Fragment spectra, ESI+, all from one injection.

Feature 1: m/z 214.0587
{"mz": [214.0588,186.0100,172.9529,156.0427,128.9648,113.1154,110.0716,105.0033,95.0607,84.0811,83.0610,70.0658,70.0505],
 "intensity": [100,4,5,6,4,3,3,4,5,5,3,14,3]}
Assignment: Best ion formula, uncertain: C6H13KN3O3+. This spectrum alone may not be enough to confirm it. Confidence 0.53. tR 18 s.
Peak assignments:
  214.0588 C6H13KN3O3+ precursor
  156.0427 C5H11KNO2+ (loss of CH2N2O)
  110.0716 C5H8N3+ (loss of CH5KO3)
  95.0607 C5H7N2+ (loss of CH6KNO3)
  84.0811 C5H10N+ (loss of CH3KN2O3)
  83.0610 C4H7N2+ (loss of C2H6KNO3)
  70.0658 C4H8N+ (loss of C2H5KN2O3)
Ranked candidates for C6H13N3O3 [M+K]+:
  0.17 Citrulline, NC(=O)NCCCC(N)C(=O)O
  0.83 not listed

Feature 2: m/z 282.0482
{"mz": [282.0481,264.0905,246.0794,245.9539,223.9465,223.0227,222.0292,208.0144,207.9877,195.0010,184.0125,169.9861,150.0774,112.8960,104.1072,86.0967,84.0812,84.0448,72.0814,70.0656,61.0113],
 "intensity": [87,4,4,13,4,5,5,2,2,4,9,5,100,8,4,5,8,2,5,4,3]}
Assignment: No confident formula. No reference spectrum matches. tR 18 s.

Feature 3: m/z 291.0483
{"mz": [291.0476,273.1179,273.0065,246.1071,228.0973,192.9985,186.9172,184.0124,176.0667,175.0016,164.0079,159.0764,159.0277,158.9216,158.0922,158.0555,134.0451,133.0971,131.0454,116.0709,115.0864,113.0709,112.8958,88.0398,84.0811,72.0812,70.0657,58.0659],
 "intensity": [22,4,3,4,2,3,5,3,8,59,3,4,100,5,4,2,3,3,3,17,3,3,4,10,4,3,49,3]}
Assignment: Best ion formula, uncertain: C10H12KN4O4+. This ion alone may not settle the call. Confidence 0.50. tR 19 s.
Peak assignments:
  291.0476 C10H12KN4O4+ precursor
  176.0667 C5H10N3O4+ (loss of C5H2KN)
  175.0016 C5H4KN4O+ (loss of C5H8O3)
  116.0709 C5H10NO2+ (loss of C5H2KN3O2)
  88.0398 C3H6NO2+
  84.0811 C5H10N+
  70.0657 C4H8N+

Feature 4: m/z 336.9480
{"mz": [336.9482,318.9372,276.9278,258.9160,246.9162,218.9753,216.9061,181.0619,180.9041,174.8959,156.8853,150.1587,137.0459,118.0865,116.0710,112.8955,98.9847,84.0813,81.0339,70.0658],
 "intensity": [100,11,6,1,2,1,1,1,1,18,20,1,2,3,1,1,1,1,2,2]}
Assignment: Reads as inorganic or metal-containing ion. Confidence 0.80. tR 21 s.

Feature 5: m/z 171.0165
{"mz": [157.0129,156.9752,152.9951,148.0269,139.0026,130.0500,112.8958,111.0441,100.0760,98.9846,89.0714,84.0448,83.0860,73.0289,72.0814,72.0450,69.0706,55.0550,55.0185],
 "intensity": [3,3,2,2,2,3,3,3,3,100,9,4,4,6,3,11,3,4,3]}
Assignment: No confident formula. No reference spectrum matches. tR 21 s.

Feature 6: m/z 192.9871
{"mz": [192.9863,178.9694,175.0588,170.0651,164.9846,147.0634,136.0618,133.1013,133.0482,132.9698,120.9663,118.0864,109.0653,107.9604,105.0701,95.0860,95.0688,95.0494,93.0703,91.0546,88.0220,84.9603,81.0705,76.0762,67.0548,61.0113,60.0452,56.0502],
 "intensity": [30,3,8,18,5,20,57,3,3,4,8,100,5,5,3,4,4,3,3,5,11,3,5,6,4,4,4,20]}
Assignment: No confident formula. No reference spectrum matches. tR 22 s.

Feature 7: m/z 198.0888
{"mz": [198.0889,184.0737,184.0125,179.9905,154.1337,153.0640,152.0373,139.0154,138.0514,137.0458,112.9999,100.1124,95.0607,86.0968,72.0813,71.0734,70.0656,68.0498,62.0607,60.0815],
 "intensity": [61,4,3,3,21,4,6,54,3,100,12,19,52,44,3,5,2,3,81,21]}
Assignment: Best ion formula, uncertain: C6H17NO4P+. A better scan would help confirm this. Confidence 0.89. tR 22 s.
Peak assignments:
  198.0889 C6H17NO4P+ precursor
  139.0154 C3H8O4P+ (loss of C3H9N)
  112.9999 CH6O4P+ (loss of C5H11N)
  100.1124 C6H14N+ (loss of H3PO4)
  86.0968 C5H12N+ (loss of CH5O4P)
  62.0607 C2H8NO+ (loss of C4H9O3P)
  60.0815 C3H10N+ (loss of C3H7O4P)
Ranked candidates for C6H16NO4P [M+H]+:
  0.14 2-[hydroxy(methoxy)phosphoryl]oxyethyl-trimethylazanium, COP(=O)([O-])OCC[N+](C)(C)C
  0.86 not listed

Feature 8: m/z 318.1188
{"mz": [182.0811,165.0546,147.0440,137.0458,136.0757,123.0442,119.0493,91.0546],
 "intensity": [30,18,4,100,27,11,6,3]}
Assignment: Low-mass fragments fit 123.0442 C7H7O2+. Tentative formulas, best first: C14H24NO3S2+ (score 0.09, explains 97%). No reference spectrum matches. tR 22 s.

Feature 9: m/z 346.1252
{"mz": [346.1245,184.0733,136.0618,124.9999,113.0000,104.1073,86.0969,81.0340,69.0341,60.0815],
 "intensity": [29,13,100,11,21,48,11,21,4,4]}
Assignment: Precursor loses C6H10O5 to 184.0733. Low-mass fragments fit 104.1073 C5H14NO+, 86.0969 C5H12N+, 81.0340 C5H5O+. No confident formula. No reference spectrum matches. tR 22 s.

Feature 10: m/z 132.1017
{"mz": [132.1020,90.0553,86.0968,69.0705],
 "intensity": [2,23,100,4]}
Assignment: Tentatively Leucine, CC(C)CC(N)C(=O)O or a related isomer (C6H13NO2, [M+H]+). Class: Carboxylic acids and derivatives. Confidence 0.55. tR 23 s.
Peak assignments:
  132.1020 C6H14NO2+ precursor
  90.0553 C3H8NO2+ (loss of C3H6)
  86.0968 C5H12N+ (loss of CH2O2)
  69.0705 C5H9+ (loss of CH5NO2)
Ranked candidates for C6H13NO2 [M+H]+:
  0.55 Leucine, CC(C)CC(N)C(=O)O
  0.06 Isoleucine, CCC(C)C(N)C(=O)O
  0.39 not listed

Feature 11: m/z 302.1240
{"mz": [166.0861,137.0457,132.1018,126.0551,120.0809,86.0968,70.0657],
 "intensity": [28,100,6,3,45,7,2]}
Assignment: Low-mass fragments fit 120.0809 C8H10N+, 86.0968 C5H12N+. Tentative formulas, best first: C14H24NO2S2+ (score 0.20, explains 88%). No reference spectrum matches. tR 23 s.

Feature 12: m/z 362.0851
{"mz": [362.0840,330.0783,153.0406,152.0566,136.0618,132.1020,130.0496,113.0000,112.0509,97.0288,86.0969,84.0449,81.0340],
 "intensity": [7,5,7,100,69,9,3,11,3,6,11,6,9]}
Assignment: Best ion formula, uncertain: C11H17N5O7P+. Confidence 0.57. tR 25 s.
Peak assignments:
  362.0840 C11H17N5O7P+ precursor
  132.1020 C6H14NO2+
  113.0000 CH6O4P+
  97.0288 C5H5O2+
  86.0969 C5H12N+
  84.0449 C4H6NO+
  81.0340 C5H5O+
Ranked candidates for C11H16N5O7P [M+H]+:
  0.30 COP(=O)(O)OC1C(CO)OC(n2cnc3c(N)ncnc32)C1O
  0.03 COP(=O)(O)OCC1OC(n2cnc3c(N)ncnc32)C(O)C1O
  0.67 not listed

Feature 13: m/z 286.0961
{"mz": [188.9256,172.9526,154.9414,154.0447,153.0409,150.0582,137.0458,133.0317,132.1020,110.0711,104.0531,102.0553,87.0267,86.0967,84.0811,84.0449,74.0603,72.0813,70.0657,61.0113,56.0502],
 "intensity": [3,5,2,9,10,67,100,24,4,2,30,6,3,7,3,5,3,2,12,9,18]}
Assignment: Low-mass fragments fit 102.0553 C4H8NO2+, 86.0967 C5H12N+, 84.0449 C4H6NO+, 70.0657 C4H8N+, 56.0502 C3H6N+. No confident formula. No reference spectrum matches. tR 25 s.

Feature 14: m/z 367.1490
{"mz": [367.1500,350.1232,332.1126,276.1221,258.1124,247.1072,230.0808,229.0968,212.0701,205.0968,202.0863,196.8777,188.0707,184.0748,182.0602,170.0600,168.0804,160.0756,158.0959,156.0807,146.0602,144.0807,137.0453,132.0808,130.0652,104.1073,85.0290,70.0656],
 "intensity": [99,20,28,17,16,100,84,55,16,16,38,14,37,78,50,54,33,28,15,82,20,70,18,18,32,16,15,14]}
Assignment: Precursor loses NH3 to 350.1232, H2O + NH3 to 332.1126, C6H10O5 to 205.0968. Low-mass fragments fit 156.0807 C11H10N+, 144.0807 C10H10N+, 132.0808 C9H10N+, 130.0652 C9H8N+, 104.1073 C5H14NO+, 85.0290 C4H5O2+, 70.0656 C4H8N+. No confident formula. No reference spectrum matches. tR 25 s.

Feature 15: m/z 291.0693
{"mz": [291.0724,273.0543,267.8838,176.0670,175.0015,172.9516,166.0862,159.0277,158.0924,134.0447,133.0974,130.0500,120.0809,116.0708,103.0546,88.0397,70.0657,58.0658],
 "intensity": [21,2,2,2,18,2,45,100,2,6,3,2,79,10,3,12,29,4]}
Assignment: [M+Na]+ of C10H12N4O5, probably Inosine, O=c1nc[nH]c2c1ncn2C1OC(CO)C(O)C1O. Class: Purine nucleosides. Confidence 0.80. tR 26 s.
Peak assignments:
  291.0724 C10H12N4NaO5+ precursor
  175.0015 C7H4NaO4+ (loss of C3H8N4O)
  166.0862 C9H12NO2+ (loss of CN3NaO3)
  159.0277 C5H4N4NaO+ (loss of C5H8O4)
  134.0447 C4H8NO4+ (loss of C6H4N3NaO)
  120.0809 C8H10N+ (loss of C2H2N3NaO5)
  116.0708 C5H10NO2+ (loss of C5H2N3NaO3)
  88.0397 C3H6NO2+
  70.0657 C4H8N+
Ranked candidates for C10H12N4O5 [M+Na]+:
  0.80 Inosine, O=c1nc[nH]c2c1ncn2C1OC(CO)C(O)C1O
  0.20 not listed

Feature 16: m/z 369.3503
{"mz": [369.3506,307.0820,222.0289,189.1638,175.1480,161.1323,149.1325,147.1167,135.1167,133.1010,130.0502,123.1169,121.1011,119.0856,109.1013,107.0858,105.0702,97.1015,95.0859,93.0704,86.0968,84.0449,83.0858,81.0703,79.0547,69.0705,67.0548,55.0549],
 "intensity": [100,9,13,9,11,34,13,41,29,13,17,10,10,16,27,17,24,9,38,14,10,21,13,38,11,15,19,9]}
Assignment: Low-mass fragments fit 161.1323 C12H17+, 149.1325 C11H17+, 147.1167 C11H15+, 135.1167 C10H15+, 133.1010 C10H13+, 130.0502 C5H8NO3+, 123.1169 C9H15+, 121.1011 C9H13+, 119.0856 C9H11+, 109.1013 C8H13+, 107.0858 C8H11+, 105.0702 C8H9+, 97.1015 C7H13+, 95.0859 C7H11+, 93.0704 C7H9+, 86.0968 C5H12N+, 84.0449 C4H6NO+, 83.0858 C6H11+, 81.0703 C6H9+, 79.0547 C6H7+, 69.0705 C5H9+, 67.0548 C5H7+, 55.0549 C4H7+. No confident formula. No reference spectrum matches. tR 27 s.

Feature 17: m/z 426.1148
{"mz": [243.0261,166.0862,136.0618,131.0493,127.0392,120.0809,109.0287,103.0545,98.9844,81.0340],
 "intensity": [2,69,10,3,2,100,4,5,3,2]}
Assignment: Low-mass fragments fit 120.0809 C8H10N+. Tentative formulas, best first: C20H21NNaO8+ (score 0.32, explains 88%). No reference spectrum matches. tR 28 s.

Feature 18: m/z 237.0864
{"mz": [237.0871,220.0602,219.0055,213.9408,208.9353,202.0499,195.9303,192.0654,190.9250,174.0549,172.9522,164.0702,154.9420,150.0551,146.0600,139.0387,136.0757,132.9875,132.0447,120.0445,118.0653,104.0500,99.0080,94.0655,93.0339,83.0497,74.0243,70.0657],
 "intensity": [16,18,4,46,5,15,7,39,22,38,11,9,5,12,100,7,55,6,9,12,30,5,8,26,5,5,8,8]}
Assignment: [M+H]+ of C11H12N2O4, probably Formylkynurenine, NC(CC(=O)c1ccccc1NC=O)C(=O)O. Confidence 0.84. tR 28 s.
Peak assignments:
  237.0871 C11H13N2O4+ precursor
  220.0602 C11H10NO4+ (loss of NH3)
  202.0499 C11H8NO3+ (loss of H2O + NH3)
  192.0654 C10H10NO3+ (loss of CH3NO)
  174.0549 C10H8NO2+ (loss of CH5NO2)
  164.0702 C9H10NO2+ (*CC(=O)c1ccccc1NC=O)
  150.0551 C8H8NO2+ (*C(=O)c1ccccc1NC=O)
  146.0600 C9H8NO+ (loss of C2H5NO3)
  139.0387 C7H7O3+ (loss of C4H6N2O)
  136.0757 C8H10NO+ (loss of C3H3NO3)
  132.0447 C8H6NO+ (loss of C3H7NO3)
  120.0445 C7H6NO+ (*c1ccccc1NC=O)
  118.0653 C8H8N+ (loss of C3H5NO4)
  104.0500 C7H6N+ (loss of C4H7NO4)
  99.0080 C4H3O3+ (loss of C7H10N2O)
  94.0655 C6H8N+ (loss of C5H5NO4)
  93.0339 C6H5O+ (loss of C5H8N2O3)
  83.0497 C5H7O+ (loss of C6H6N2O3)
  74.0243 C2H4NO2+ (loss of C9H9NO2)
  70.0657 C4H8N+ (loss of C7H5NO4)
Ranked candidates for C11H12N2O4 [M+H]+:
  0.84 Formylkynurenine, NC(CC(=O)c1ccccc1NC=O)C(=O)O
  0.09 4-(2-aminophenyl)-2-formamido-4-oxobutanoic acid, Nc1ccccc1C(=O)CC(NC=O)C(=O)O
  0.07 not listed

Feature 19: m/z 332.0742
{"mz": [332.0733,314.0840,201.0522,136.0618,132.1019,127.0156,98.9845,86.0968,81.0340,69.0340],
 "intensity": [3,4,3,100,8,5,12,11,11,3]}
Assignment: Likely Deoxyadenosine monophosphate, Nc1ncnc2c1ncn2C1CC(O)C(COP(=O)(O)O)O1 or a close isomer (C10H14N5O6P, [M+H]+). Confidence 0.73. tR 28 s.
Peak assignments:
  332.0733 C10H15N5O6P+ precursor
  127.0156 C2H8O4P+
  98.9845 H4O4P+
  86.0968 C5H12N+
  81.0340 C5H5O+
Ranked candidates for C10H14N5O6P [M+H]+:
  0.27 Deoxyadenosine monophosphate, Nc1ncnc2c1ncn2C1CC(O)C(COP(=O)(O)O)O1
  0.09 Nc1ncnc2c1ncn2C1CC(OP(=O)(O)O)C(CO)O1
  0.04 oxetanocin A 4-(dihydrogen phosphate), Nc1ncnc2c1ncn2C1OC(COP(=O)(O)O)C1CO
  0.60 not listed

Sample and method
Organism: Golden Syrian hamster
MS platform: Q Exactive Plus
Sample metadata: method: C8 column, positive mode, Q Exactive Plus; health: uninfected; material: spleen; treatment: antibiotics
Dataset: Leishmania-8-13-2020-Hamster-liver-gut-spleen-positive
